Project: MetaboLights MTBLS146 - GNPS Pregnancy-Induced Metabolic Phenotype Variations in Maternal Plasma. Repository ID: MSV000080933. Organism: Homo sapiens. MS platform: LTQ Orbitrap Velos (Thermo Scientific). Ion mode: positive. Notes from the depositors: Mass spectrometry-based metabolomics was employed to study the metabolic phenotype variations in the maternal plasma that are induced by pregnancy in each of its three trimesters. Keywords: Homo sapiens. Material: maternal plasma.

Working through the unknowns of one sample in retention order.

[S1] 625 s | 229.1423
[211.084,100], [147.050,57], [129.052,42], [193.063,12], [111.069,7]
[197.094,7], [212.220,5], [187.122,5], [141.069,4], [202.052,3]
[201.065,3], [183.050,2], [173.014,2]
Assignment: Tentative composition C12H21O4+. This scan alone may not settle the call. Some main peaks are unassigned, so the spectrum may be mixed.

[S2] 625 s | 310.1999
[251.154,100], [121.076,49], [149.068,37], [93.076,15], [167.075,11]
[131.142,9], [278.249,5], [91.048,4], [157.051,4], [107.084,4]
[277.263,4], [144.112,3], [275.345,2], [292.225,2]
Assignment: Tentative composition C15H29NNaO4+. Another ion of the same compound would help confirm this. Some main peaks are unassigned, so the spectrum may be mixed.

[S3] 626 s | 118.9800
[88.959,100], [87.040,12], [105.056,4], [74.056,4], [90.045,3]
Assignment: Likely inorganic or metal-containing ion. This scan alone may not settle the call. (p = 0.78)

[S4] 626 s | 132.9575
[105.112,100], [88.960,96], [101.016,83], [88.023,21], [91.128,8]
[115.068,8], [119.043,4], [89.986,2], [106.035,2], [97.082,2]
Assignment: Likely inorganic or metal-containing ion. This scan alone may not settle the call. (p = 0.73)

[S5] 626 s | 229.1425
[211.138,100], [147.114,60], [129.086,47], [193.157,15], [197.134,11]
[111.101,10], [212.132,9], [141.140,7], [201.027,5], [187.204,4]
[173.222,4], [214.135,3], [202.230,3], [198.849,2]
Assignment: Tentative composition C12H21O4+. This scan alone may not settle the call. Some main peaks are unassigned, so the spectrum may be mixed.

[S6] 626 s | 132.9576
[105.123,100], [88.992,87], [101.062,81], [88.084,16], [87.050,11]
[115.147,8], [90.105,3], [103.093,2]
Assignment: Likely inorganic or metal-containing ion. This scan alone may not settle the call. (p = 0.78)

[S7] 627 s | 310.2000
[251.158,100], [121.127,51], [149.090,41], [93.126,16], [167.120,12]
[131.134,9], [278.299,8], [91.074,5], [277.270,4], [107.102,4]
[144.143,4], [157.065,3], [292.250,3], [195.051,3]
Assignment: Tentative composition C15H29NNaO4+. Another ion of the same compound would help confirm this. Some main peaks are unassigned, so the spectrum may be mixed.

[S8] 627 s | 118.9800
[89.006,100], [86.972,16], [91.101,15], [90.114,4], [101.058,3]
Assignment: Likely inorganic or metal-containing ion. This scan alone may not settle the call. (p = 0.78)

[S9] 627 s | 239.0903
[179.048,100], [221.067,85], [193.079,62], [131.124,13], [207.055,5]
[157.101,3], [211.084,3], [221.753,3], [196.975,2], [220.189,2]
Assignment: Tentative composition C12H15O5+. This scan alone may not settle the call. Some main peaks are unassigned, so the spectrum may be mixed.

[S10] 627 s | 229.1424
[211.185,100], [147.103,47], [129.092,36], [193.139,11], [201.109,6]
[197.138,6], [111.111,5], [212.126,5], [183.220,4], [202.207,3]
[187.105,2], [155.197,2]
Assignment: Tentative composition C12H21O4+. This scan alone may not settle the call. Some main peaks are unassigned, so the spectrum may be mixed.

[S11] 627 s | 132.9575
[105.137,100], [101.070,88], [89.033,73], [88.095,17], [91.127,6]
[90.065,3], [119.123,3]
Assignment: Likely inorganic or metal-containing ion. This scan alone may not settle the call. (p = 0.74)

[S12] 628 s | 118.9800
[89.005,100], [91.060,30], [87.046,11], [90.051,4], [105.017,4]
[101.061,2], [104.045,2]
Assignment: Likely inorganic or metal-containing ion. This scan alone may not settle the call. (p = 0.78)

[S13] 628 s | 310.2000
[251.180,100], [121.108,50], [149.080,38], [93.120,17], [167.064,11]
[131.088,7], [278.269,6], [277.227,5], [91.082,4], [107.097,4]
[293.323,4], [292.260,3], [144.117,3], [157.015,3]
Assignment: Tentative composition C15H29NNaO4+. Another ion of the same compound would help confirm this. Some main peaks are unassigned, so the spectrum may be mixed.

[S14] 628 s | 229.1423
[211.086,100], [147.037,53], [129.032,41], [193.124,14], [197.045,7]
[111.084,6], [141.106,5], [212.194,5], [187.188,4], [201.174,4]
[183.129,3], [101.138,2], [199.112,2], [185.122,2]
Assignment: Tentative composition C12H21O4+. This scan alone may not settle the call. Some main peaks are unassigned, so the spectrum may be mixed.

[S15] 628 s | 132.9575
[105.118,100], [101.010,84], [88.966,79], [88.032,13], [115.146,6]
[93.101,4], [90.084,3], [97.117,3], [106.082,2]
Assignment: Likely inorganic or metal-containing ion. This scan alone may not settle the call. (p = 0.74)

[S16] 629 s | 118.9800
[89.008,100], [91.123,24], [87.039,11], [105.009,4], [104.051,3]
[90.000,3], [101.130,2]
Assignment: Likely inorganic or metal-containing ion. This scan alone may not settle the call. (p = 0.78)

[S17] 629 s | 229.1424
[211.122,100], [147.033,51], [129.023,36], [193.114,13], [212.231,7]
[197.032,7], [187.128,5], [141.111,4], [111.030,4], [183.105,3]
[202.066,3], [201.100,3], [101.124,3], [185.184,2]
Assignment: Tentative composition C12H21O4+. This scan alone may not settle the call. Some main peaks are unassigned, so the spectrum may be mixed.

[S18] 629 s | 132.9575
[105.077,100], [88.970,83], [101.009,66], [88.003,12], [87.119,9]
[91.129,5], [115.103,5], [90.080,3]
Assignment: Likely inorganic or metal-containing ion. This scan alone may not settle the call. (p = 0.70)

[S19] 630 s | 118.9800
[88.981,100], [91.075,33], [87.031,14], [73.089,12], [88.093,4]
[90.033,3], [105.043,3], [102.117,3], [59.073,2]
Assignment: Likely inorganic or metal-containing ion. This scan alone may not settle the call. (p = 0.78)

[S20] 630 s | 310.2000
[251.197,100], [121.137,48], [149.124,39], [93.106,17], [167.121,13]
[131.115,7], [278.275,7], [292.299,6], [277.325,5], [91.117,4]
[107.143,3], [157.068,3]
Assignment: Ion formula C15H29NNaO4+; adduct and structure open. Another ion of the same compound would help confirm this. Some main peaks are unassigned, so the spectrum may be mixed.

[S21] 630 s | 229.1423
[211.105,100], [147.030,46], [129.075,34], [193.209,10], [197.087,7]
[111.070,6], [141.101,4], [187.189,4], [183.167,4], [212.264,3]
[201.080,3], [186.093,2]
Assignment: Tentative composition C12H21O4+. This scan alone may not settle the call. Some main peaks are unassigned, so the spectrum may be mixed.

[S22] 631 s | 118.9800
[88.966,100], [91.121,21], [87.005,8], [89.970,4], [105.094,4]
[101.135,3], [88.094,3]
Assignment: Likely inorganic or metal-containing ion. This scan alone may not settle the call. (p = 0.78)

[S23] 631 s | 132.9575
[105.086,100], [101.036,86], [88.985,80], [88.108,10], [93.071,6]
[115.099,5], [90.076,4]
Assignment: Likely inorganic or metal-containing ion. This scan alone may not settle the call. (p = 0.74)

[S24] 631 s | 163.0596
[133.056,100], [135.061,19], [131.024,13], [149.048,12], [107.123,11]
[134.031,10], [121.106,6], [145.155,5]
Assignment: Tentative composition C6H11O5+. This scan alone may not settle the call. Some main peaks are unassigned, so the spectrum may be mixed.

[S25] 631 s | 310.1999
[251.126,100] [C12H20NaO4+ (loss of C3H9N)], [121.085,50] [C5H13O3+ (loss of C10H16NNaO)], [149.099,39], [93.072,16], [167.122,13]
[278.260,9], [131.079,7], [293.295,7], [91.074,6] [C4H11O2+], [292.225,5]
[107.095,5], [277.243,4], [275.297,4], [144.074,3]
Assignment: A weak lead: CAR 8:0, C15H29NO4, [M+Na]+. Another ion of the same compound would help confirm this. (p = 0.65)

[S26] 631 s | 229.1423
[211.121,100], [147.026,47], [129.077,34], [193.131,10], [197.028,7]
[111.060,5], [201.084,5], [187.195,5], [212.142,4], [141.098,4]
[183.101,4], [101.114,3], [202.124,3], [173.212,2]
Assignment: Tentative composition C12H21O4+. This scan alone may not settle the call. Some main peaks are unassigned, so the spectrum may be mixed.

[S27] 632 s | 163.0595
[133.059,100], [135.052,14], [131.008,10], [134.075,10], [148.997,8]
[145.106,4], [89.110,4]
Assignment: Tentative composition C6H11O5+. This scan alone may not settle the call. Some main peaks are unassigned, so the spectrum may be mixed.

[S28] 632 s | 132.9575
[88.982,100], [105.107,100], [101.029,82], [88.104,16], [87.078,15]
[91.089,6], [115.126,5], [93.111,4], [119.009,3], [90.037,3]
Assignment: Likely inorganic or metal-containing ion. This scan alone may not settle the call. (p = 0.69)

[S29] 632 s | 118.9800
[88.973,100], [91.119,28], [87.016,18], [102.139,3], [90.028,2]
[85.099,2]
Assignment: Likely inorganic or metal-containing ion. This scan alone may not settle the call. (p = 0.78)
